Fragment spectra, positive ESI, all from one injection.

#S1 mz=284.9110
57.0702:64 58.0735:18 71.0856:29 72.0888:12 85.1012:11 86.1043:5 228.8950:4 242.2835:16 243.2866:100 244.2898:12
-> Likely inorganic or metal-containing ion. A better scan would help confirm this. Estimated probability 0.77. RT 15.0 min. Energy setting: 40.

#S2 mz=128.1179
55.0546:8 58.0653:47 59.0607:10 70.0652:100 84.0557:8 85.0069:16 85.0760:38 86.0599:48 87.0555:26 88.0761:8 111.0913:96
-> Mass differences fit NH3 to 111.0913. Peaks explained: 111.0913 C6H11N2+, 70.0652 C4H8N+. Likely formula C6H13N3 ([M+H]+, ion C6H14N3+). Estimated probability 0.88. The spectrum may be mixed. RT 15.0 min. Energy setting: 40.
Possible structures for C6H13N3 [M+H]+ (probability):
2-(2-methyl-4,5-dihydroimidazol-1-yl)ethanamine, CC1=NCCN1CCN: 0.23
(2-methyl-1,4,5,6-tetrahydropyrimidin-6-yl)methanamine, CC1=NCCC(CN)N1: 0.06
2,6-dimethyl-1,4,5,6-tetrahydropyrimidin-4-amine, CC1=NC(N)CC(C)N1: 0.04
something else: 0.67

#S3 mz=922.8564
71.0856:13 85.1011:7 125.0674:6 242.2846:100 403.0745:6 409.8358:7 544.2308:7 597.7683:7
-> Formula: undetermined. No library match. RT 15.1 min. Energy setting: 40.

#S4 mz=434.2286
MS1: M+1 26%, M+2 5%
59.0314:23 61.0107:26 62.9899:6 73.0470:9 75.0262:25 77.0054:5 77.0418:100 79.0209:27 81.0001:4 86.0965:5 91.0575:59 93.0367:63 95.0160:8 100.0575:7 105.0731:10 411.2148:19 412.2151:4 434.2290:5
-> Formula candidates: C23H36N3OS2+ (70% of fragment height). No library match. RT 15.1 min. Energy setting: 40.

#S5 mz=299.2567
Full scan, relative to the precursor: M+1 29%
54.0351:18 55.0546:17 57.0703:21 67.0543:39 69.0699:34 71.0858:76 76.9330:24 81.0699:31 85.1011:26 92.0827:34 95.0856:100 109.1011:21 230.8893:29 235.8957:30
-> Fragments: 95.0856 C7H11+, 71.0858 C5H11+, 69.0699 C5H9+, 67.0543 C5H7+. Tentative composition C18H35O3+. Estimated probability 0.89. RT 15.1 min. Energy setting: 40.

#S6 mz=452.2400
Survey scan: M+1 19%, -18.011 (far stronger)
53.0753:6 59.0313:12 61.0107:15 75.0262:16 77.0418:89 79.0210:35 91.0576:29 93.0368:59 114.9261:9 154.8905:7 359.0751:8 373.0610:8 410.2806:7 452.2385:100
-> Formula candidates: C28H35FNOS+ (65% of fragment height). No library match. RT 15.1 min. Energy setting: 40.

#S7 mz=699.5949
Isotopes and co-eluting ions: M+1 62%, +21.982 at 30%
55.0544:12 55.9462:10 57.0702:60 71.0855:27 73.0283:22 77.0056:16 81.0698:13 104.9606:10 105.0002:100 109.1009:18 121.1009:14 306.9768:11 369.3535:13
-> Formula: undetermined. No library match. RT 15.1 min. Energy setting: 40.

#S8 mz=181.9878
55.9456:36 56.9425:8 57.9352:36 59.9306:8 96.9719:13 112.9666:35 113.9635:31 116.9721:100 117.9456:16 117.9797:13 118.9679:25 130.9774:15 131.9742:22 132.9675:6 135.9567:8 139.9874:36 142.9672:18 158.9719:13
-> Likely inorganic or metal-containing ion. Estimated probability 0.80. RT 15.1 min. Energy setting: 40.

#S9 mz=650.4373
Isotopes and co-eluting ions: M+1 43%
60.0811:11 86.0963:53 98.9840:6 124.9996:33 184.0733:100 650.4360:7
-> Peaks explained: 184.0733 C5H15NO4P+, 86.0963 C5H12N+. Likely the lipid PC 25:1;O (C33H65NO9P, [M]+). Estimated probability 0.70. RT 15.1 min. Energy setting: 40.

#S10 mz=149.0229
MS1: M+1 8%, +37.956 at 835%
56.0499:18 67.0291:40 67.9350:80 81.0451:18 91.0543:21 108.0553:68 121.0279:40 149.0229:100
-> Mass differences fit CO to 121.0279. The ion is C8H5O3+. A better scan would help confirm this. RT 15.1 min. Energy setting: 40.

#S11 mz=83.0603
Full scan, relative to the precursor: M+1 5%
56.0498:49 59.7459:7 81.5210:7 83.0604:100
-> Mass differences fit HCN to 56.0498. Likely formula C4H6N2 ([M+H]+, ion C4H7N2+). A better scan would help confirm this. Estimated probability 0.83. RT 15.1 min. Energy setting: 40.
Possible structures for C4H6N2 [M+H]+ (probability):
Fomepizole, Cc1cn[nH]c1: 0.14
2-(aziridin-1-yl)acetonitrile, N#CCN1CC1: 0.06
2-aminobut-3-enenitrile, C=CC(N)C#N: 0.06
4-methylimidazole, Cc1cnc[nH]1: 0.03
something else: 0.71

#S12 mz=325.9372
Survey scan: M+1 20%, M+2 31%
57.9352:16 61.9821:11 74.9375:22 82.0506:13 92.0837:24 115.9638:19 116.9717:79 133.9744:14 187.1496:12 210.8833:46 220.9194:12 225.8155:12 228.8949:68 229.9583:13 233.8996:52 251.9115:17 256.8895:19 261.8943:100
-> Likely inorganic or metal-containing ion. Estimated probability 0.80. RT 15.1 min. Energy setting: 40.

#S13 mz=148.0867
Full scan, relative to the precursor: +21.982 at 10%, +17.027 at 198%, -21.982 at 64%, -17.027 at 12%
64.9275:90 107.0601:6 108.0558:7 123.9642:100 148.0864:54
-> Likely inorganic or metal-containing ion. Estimated probability 0.80. RT 15.2 min. Energy setting: 40.

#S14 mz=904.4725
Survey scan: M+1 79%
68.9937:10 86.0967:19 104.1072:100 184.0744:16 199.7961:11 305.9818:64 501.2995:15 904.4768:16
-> Formula: undetermined. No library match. RT 15.2 min. Energy setting: 40.

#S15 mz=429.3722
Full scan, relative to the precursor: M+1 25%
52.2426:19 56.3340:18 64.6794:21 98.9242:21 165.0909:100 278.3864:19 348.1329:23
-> Tentative composition C29H49O2+. Some main peaks are unassigned, so the spectrum may be mixed. RT 15.2 min. Energy setting: 40.

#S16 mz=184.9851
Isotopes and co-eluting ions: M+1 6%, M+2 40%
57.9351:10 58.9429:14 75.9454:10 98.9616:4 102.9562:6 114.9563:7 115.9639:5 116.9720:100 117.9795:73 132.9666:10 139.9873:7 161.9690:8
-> Likely inorganic or metal-containing ion. Estimated probability 0.80. RT 15.2 min. Energy setting: 40.

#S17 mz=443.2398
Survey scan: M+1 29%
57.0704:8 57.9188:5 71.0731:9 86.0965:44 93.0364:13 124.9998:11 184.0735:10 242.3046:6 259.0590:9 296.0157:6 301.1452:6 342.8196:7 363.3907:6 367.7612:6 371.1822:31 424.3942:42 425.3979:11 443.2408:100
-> Formula: undetermined. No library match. RT 15.2 min. Energy setting: 40.

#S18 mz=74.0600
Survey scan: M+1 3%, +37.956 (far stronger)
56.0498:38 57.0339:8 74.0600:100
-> Mass differences fit NH3 to 57.0339, H2O to 56.0498. Fragment formulas: 57.0339 C3H5O+, 56.0498 C3H6N+. Likely formula C3H7NO ([M+H]+, ion C3H8NO+). Estimated probability 0.95. RT 15.3 min. Energy setting: 40.
Possible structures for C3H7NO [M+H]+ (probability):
Aminoacetone, CC(=O)CN: 0.27
Acetone oxime, CC(C)=NO: 0.06
N-Methylacetamide, CNC(C)=O: 0.03
3-Aminopropanal, NCCC=O: 0.03
something else: 0.61

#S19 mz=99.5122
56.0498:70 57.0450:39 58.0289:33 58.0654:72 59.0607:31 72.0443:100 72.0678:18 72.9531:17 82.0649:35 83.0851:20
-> Formula: undetermined. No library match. RT 15.3 min. Energy setting: 40.

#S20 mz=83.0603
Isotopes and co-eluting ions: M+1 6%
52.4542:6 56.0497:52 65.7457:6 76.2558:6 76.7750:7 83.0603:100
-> Mass differences fit HCN to 56.0497. Likely formula C4H6N2 ([M+H]+, ion C4H7N2+). A better scan would help confirm this. Estimated probability 0.83. RT 15.3 min. Energy setting: 40.
Possible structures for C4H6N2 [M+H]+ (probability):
Fomepizole, Cc1cn[nH]c1: 0.14
2-(aziridin-1-yl)acetonitrile, N#CCN1CC1: 0.06
2-aminobut-3-enenitrile, C=CC(N)C#N: 0.06
4-methylimidazole, Cc1cnc[nH]1: 0.03
something else: 0.71

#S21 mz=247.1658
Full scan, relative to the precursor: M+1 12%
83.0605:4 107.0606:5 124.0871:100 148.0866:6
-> Main product ions: 148.0866 C8H10N3+, 124.0871 C6H10N3+. Tentative composition C12H19N6+. Estimated probability 0.74. RT 15.3 min. Energy setting: 40.

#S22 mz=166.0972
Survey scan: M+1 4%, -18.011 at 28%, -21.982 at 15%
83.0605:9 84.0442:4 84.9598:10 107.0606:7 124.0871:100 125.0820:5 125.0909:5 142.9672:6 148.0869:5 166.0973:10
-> Mass differences fit C2H2O to 124.0871. Fragments: 124.0871 C6H10N3+, 107.0606 C6H7N2+, 83.0605 C4H7N2+. Likely formula C8H11N3O ([M+H]+, ion C8H12N3O+). Estimated probability 0.83. RT 15.3 min. Energy setting: 40.

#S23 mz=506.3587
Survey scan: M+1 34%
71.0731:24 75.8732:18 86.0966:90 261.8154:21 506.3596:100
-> Tentative composition C26H53NO6P+. Estimated probability 0.51. RT 15.3 min. Energy setting: 40.

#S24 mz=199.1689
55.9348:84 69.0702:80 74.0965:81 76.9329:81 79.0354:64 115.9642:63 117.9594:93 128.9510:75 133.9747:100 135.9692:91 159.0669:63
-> Likely formula C12H22O2 ([M+H]+, ion C12H23O2+). Some main peaks are unassigned, so the spectrum may be mixed. RT 15.4 min. Energy setting: 40.

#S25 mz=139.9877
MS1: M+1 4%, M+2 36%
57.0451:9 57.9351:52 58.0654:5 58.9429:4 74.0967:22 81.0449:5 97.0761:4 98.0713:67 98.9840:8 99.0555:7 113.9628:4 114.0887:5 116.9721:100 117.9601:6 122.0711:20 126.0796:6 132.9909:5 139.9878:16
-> Likely inorganic or metal-containing ion. A better scan would help confirm this. Estimated probability 0.78. RT 15.4 min. Energy setting: 40.

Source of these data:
Species: Canis lupus familiaris
MS platform: Thermo Q Exactive Orbitrap
Run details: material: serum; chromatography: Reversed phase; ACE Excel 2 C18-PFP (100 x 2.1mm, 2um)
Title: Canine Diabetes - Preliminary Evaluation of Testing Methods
